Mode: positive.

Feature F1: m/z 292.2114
79.0549 16 C6H7+
81.0705 82 C6H9+
83.0135 2
91.0547 2
93.0340 2
93.0704 2
95.0860 22 C7H11+
103.0758 3
107.0859 42 C8H11+
109.0652 34 C7H9O+
109.1015 12 C8H13+
110.0605 3
123.0808 2
124.1122 6
125.0599 3
125.0962 3
126.0915 6
135.0806 8 C9H11O+
152.1070 9 C9H14NO+
153.0910 13 C9H13O2+
155.1066 4
167.1068 3
173.1175 3
184.1333 24
185.1173 2
199.1330 100 C11H19O3+ (loss of C3H11NO2)
215.1277 3
219.1745 3
232.1696 6
Best ion formula, uncertain: C14H30NO5+. Elutes at 481 s.

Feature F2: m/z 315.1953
81.0705 23 C6H9+
91.0549 16 C7H7+
93.0705 14 C7H9+
95.0861 15 C7H11+
105.0705 16 C8H9+
107.0860 14 C8H11+
109.0653 9 C7H9O+
109.1017 19 C8H13+
119.0861 23 C9H11+
121.1013 11
131.0860 9 C10H11+
133.1014 19 C10H13+
142.1591 19
143.0856 16 C11H11+
143.1626 14
145.1015 19 C11H13+
147.1172 11 C11H15+
149.0963 9 C10H13O+
154.1223 11
155.1264 10
157.1015 14 C12H13+
159.1171 17 C12H15+
171.1172 14 C13H15+
172.1332 19
173.1367 26
185.1331 12 C14H17+
195.1178 11 C15H15+
197.1335 11 C15H17+
209.1333 10 C16H17+
211.1487 9 C16H19+
213.1272 13 C15H17O+
229.0754 21
247.0850 10
269.1902 18 C19H25O+ (loss of CH2O2)
297.1151 10
297.1656 100
Ion formula C20H27O3+; adduct and structure open. Elutes at 472 s.

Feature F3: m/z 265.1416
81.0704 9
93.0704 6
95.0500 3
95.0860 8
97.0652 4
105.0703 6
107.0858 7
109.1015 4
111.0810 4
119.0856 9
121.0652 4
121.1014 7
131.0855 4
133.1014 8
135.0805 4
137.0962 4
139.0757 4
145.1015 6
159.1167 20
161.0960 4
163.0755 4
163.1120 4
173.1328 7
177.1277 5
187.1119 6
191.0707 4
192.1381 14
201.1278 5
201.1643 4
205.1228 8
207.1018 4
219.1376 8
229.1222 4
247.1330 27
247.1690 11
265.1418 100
Mass differences fit H2O to 247.1330, 2 H2O to 229.1222, CH2O2 to 219.1376. Small ions: 137.0962 C9H13O+, 135.0805 C9H11O+, 131.0855 C10H11+, 119.0856 C9H11+, 111.0810 C7H11O+, 109.1015 C8H13+, 107.0858 C8H11+, 97.0652 C6H9O+, 95.0860 C7H11+, 95.0500 C6H7O+, 93.0704 C7H9+, 81.0704 C6H9+. Elutes at 475 s.

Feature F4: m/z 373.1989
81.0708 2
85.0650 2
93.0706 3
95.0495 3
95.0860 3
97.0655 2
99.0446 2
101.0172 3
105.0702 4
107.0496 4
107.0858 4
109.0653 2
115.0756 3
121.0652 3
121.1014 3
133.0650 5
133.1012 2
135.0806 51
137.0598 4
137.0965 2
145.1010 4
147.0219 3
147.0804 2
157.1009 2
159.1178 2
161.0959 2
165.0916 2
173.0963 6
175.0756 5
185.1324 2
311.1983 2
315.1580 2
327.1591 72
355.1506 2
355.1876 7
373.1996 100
Best ion formula, uncertain: C20H30NaO5+. Elutes at 483 s.

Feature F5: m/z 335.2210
81.0703 32 C6H9+
93.0704 24 C7H9+
95.0861 38 C7H11+
105.0705 31 C8H9+
107.0859 31 C8H11+
109.1016 23 C8H13+
119.0858 42 C9H11+
121.0653 20 C8H9O+
121.1015 30
123.0808 24 C8H11O+
131.0857 19 C10H11+
133.1014 33 C10H13+
143.0858 18 C11H11+
145.1012 45 C11H13+
147.1172 21 C11H15+
159.1170 39 C12H15+
161.1327 19 C12H17+
167.0704 24 C9H11O3+
171.1169 31 C13H15+
173.1326 36 C13H17+
185.1328 21 C14H17+
187.1122 18 C13H15O+
197.1330 23
199.1486 23 C15H19+
201.1281 20 C14H17O+
205.1223 35 C13H17O2+
217.1222 25 C14H17O2+
219.1382 25 C14H19O2+
243.1384 37
257.1548 18 C17H21O2+ (loss of C3H10O2)
271.1696 26 C18H23O2+ (loss of C2H8O2)
299.2006 57
305.2108 41
317.1745 35
317.2112 99
335.2217 100 precursor
Ion formula C20H31O4+; adduct and structure open. Elutes at 479 s.

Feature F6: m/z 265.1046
81.0705 7 C6H9+
93.0704 6 C7H9+
95.0497 9 C6H7O+
95.0859 9 C7H11+
105.0703 7 C8H9+
107.0861 7 C8H11+
109.0651 7 C7H9O+
109.1018 7 C8H13+
119.0859 7 C9H11+
121.1016 6
123.0802 6 C8H11O+
131.0859 5 C10H11+
133.1012 6 C10H13+
135.0807 4 C9H11O+
145.1009 8 C11H13+
147.1170 4 C11H15+
149.0963 5 C10H13O+
159.1173 7
161.0964 4 C11H13O+
163.0752 3 C10H11O2+
163.1118 4 C11H15O+
173.1328 6
177.0915 3 C11H13O2+ (loss of CH5NaO3)
187.1117 5
187.1484 3
201.1276 4
201.1642 3
205.1227 4
205.1590 16
219.1379 6
229.1225 4
229.1593 5
247.1332 6
247.1694 14
248.1649 6
265.1050 100 precursor
Best ion formula, uncertain: C12H18NaO5+. Elutes at 492 s.

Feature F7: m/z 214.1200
81.0706 6 C6H9+
85.1020 3
93.0704 2
94.0657 100 C6H8N+
95.0689 86
100.1125 3
109.1015 4 C8H13+
119.0864 2
121.0480 4
123.8387 3
128.0703 4
130.1592 3
133.1019 5 C10H13+ (loss of C2H4NNaO)
158.1055 3
161.1324 6 C12H17+ (loss of NNaO)
171.9294 3
196.1410 3
214.1221 29 precursor
Best ion formula, uncertain: C12H17NNaO+. Elutes at 489 s.
Ranked candidates for C12H17NO [M+Na]+: N-phenylhexanamide, CCCCCC(=O)Nc1ccccc1, p=11%; something else, p=89%

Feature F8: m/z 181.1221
79.0548 2 C6H7+
81.0706 3 C6H9+
83.0495 1
91.0547 1 C7H7+ (loss of C4H10O2)
93.0703 7 C7H9+ (loss of C4H8O2)
95.0498 3 C6H7O+ (loss of C5H10O)
95.0860 9 C7H11+ (loss of C4H6O2)
97.0653 1
105.0703 1 C8H9+ (loss of C3H8O2)
107.0859 18 C8H11+ (loss of C3H6O2)
109.1015 2 C8H13+ (loss of C3H4O2)
111.0444 1
111.0806 1
111.9684 1
116.9724 1
117.0700 1
119.0857 2 C9H11+ (loss of C2H6O2)
121.0650 2 C8H9O+ (loss of C3H8O)
121.1014 14
123.0805 4 C8H11O+ (loss of C3H6O)
123.1171 1
125.0601 3 C7H9O2+ (loss of C4H8)
135.0805 1 C9H11O+ (loss of C2H6O)
135.1169 28 C10H15+ (loss of CH2O2)
137.0958 1
137.1324 1 C10H17+ (loss of CO2)
139.0390 2
139.0755 6 C8H11O2+ (loss of C3H6)
145.0795 1
145.1013 7 C11H13+ (loss of 2 H2O)
146.0630 4
153.1275 2 C10H17O+ (loss of CO)
163.1118 22 C11H15O+ (loss of H2O)
164.0734 3
166.0768 1
181.1223 100 precursor
[M+H]+ of C11H16O2, probably Dihydroactinidiolide, CC1(C)CCCC2(C)OC(=O)C=C12. Class: Benzofurans. Elutes at 472 s.
Ranked candidates for C11H16O2 [M+H]+: Dihydroactinidiolide, CC1(C)CCCC2(C)OC(=O)C=C12, p=83%; something else, p=17%

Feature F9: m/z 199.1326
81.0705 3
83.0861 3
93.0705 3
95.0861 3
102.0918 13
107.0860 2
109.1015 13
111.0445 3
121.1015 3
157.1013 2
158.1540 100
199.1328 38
Ion formula C11H19O3+; adduct and structure open. A better scan would help confirm this. Much of the strong signal is not assigned to this ion. Elutes at 486 s.

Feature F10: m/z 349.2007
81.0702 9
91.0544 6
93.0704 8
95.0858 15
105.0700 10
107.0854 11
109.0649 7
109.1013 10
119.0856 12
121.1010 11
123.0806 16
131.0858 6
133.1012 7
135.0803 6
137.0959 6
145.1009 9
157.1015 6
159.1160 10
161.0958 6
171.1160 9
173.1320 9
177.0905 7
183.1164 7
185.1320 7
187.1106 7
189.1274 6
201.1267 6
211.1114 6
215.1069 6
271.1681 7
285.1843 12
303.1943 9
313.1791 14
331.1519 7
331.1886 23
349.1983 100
Small ions: 157.1015 C12H13+, 131.0858 C10H11+, 123.0806 C8H11O+, 119.0856 C9H11+, 109.1013 C8H13+, 109.0649 C7H9O+, 107.0854 C8H11+, 105.0700 C8H9+, 95.0858 C7H11+, 93.0704 C7H9+, 91.0544 C7H7+, 81.0702 C6H9+. Possible markers: 91.0544 (benzyl or tropylium). Elutes at 471 s.

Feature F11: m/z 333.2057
81.0704 16 C6H9+
93.0706 21 C7H9+
95.0860 21 C7H11+
105.0704 19 C8H9+
107.0862 22 C8H11+
109.0651 13 C7H9O+
109.1016 25 C8H13+
119.0857 22 C9H11+
121.1014 19
131.0858 18 C10H11+
133.1012 17 C10H13+
135.0806 10 C9H11O+
135.1173 11 C10H15+
143.0857 13 C11H11+
145.1013 23 C11H13+
147.1170 13 C11H15+
149.0961 16 C10H13O+
157.1012 18 C12H13+
159.1170 17 C12H15+
161.0962 11 C11H13O+
171.1166 16 C13H15+
185.1328 14 C14H17+
199.1122 11 C14H15O+
199.1483 13 C15H19+
203.1431 11 C14H19O+
213.1280 12 C15H17O+
255.1745 11 C18H23O+ (loss of C2H6O3)
269.1542 12 C18H21O2+ (loss of C2H8O2)
269.1897 14
273.1854 13 C18H25O2+ (loss of C2H4O2)
287.1634 16
287.2000 15
297.1848 20
315.1584 17
315.1953 44
333.2053 100 precursor
Ion formula C20H29O4+; adduct and structure open. Elutes at 488 s.

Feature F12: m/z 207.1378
91.0547 2
93.0704 2
105.0701 5 C8H9+
107.0859 3
119.0857 5 C9H11+ (loss of C4H8O2)
121.1014 4
131.0856 2
133.1013 17 C10H13+ (loss of C3H6O2)
143.0857 8 C11H11+ (loss of C2H8O2)
147.0806 3
147.1167 5 C11H15+ (loss of C2H4O2)
149.0961 8 C10H13O+ (loss of C3H6O)
156.0935 6
160.0883 9
161.0961 66 C11H13O+ (loss of C2H6O)
161.1325 11 C12H17+ (loss of CH2O2)
165.1271 4 C11H17O+ (loss of C2H2O)
171.1168 23 C13H15+ (loss of 2 H2O)
174.1045 3
179.1061 4
189.0909 2
189.1274 100 C13H17O+ (loss of H2O)
207.1378 19 precursor
Ion C13H19O2+, likely [M+H]+ of C13H18O2; structure open. Elutes at 484 s.

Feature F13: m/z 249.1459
81.0706 5 C6H9+
91.0547 3 C7H7+
93.0705 4 C7H9+
95.0862 5 C7H11+
97.1017 5 C7H13+
105.0706 3 C8H9+
107.0860 7 C8H11+
109.0652 3 C7H9O+
109.1015 4 C8H13+
115.1120 26 C7H15O+
117.0913 24 C6H13O2+
119.0856 6 C9H11+
121.1011 4
123.0806 3 C8H11O+
133.1011 6 C10H13+
145.1013 3 C11H13+
147.0804 3 C10H11O+
147.1171 7 C11H15+
149.0595 4
149.0961 3 C10H13O+
161.0962 4 C11H13O+ (loss of C2H9NaO2)
161.1324 4 C12H17+ (loss of CH5NaO3)
171.1167 3 C13H15+ (loss of H7NaO3)
173.1325 4 C13H17+ (loss of H5NaO3)
173.1537 20 C10H21O2+ (loss of C3HNaO)
175.1116 3 C12H15O+ (loss of CH7NaO2)
185.1328 3
189.1275 6 C13H17O+ (loss of H5NaO2)
189.1637 6
203.1068 3
203.1432 6
203.1790 5
213.1275 3
231.1378 8
231.1741 9
249.1466 100 precursor
Ion C13H22NaO3+, likely [M+Na]+ of C13H22O3; structure open. This ion alone may not settle the call. Elutes at 488 s.

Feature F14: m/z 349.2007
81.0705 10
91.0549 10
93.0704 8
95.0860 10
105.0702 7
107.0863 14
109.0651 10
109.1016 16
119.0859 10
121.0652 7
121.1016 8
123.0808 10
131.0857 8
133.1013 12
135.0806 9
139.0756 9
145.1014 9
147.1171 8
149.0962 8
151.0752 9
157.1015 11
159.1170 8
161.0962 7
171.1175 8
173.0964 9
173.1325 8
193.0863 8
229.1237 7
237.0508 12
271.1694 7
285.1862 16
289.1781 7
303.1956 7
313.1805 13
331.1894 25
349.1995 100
Mass differences fit 2 H2O to 313.1805, CH2O2 to 303.1956, CH2O2 + H2O to 285.1862. Small ions: 173.0964 C12H13O+, 171.1175 C13H15+, 161.0962 C11H13O+, 159.1170 C12H15+, 157.1015 C12H13+, 149.0962 C10H13O+, 147.1171 C11H15+, 145.1014 C11H13+, 135.0806 C9H11O+, 133.1013 C10H13+, 131.0857 C10H11+, 123.0808 C8H11O+, 121.0652 C8H9O+, 119.0859 C9H11+, 109.1016 C8H13+, 109.0651 C7H9O+, 107.0863 C8H11+, 105.0702 C8H9+, 95.0860 C7H11+, 93.0704 C7H9+, 91.0549 C7H7+, 81.0705 C6H9+. Possible markers: 91.0549 (benzyl or tropylium). Elutes at 491 s.

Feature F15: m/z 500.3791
81.0705 3
83.0862 6 C6H11+
85.0290 5 C4H5O2+
89.0603 11 C4H9O2+
97.0654 3
97.1018 3
99.0808 5 C6H11O+
101.0966 3
115.0756 12 C6H11O2+
117.0913 100 C6H13O2+
133.0860 8 C6H13O3+
145.0497 3
171.0210 2
175.1330 43 C9H19O3+
202.0630 10
203.0667 7
233.1748 14 C12H25O4+
251.1853 3
291.2169 4
309.2288 2
327.1992 4
387.1393 5
464.2832 2
483.3528 7
[M+NH4]+ of C24H50O9, probably PPG (8), CC(O)COC(C)COC(C)COC(C)COC(C)COC(C)COC(C)COC(C)CO. Class: Organooxygen compounds. Elutes at 467 s.
Ranked candidates for C24H50O9 [M+NH4]+: PPG (8), CC(O)COC(C)COC(C)COC(C)COC(C)COC(C)COC(C)COC(C)CO, p=74%; OCCCOCCCOCCCOCCCOCCCOCCCOCCCOCCCO, p=5%; CC(O)COC(C)COC(C)COC(C)COCC(C)OCC(C)OCC(C)OCC(C)O, p=4%; something else, p=17%

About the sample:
Source given for the study: environmental samples
Mass spectrometer: Q Exactive
Preparation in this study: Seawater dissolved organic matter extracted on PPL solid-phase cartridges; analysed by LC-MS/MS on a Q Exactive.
This injection: setting: coastal survey (MBHUI); extract: PPL solid phase extraction; material: seawater dissolved organic matter (PPL extract)
Data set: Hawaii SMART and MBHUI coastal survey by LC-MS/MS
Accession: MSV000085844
